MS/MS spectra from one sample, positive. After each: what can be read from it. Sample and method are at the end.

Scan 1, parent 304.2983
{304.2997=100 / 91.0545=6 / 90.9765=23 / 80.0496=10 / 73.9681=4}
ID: Ion formula probably C21H38N+. This scan alone may not settle the call. Retention 8.8 min.

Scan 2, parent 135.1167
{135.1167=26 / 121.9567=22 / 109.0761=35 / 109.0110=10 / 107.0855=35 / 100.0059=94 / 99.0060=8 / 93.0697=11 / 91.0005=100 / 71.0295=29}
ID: Ion formula C10H15+; adduct and structure open. May be an in-source fragment. Some main peaks are unassigned, so the spectrum may be mixed. Retention 7.1 min.

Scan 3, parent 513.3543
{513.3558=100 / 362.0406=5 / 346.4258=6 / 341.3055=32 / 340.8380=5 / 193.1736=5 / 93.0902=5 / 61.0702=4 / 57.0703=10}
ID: Ion C30H50NaO5+, likely [M+Na]+ of C30H50O5; structure open. Retention 7.2 min.
Peaks: 513.3558 C30H50NaO5+ precursor; 341.3055 C21H41O3+; 57.0703 C4H9+

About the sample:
Organism or sample type: Rattus norvegicus
Mass spectrometer: maXis
Preparation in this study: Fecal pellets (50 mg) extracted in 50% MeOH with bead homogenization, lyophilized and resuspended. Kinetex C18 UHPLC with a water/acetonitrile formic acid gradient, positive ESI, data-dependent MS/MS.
Material: feces
Method: C18 reverse-phase LC-MS/MS, positive polarity
Dataset: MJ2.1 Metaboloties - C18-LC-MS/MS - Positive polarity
Keywords: MJ2.1 metabolites
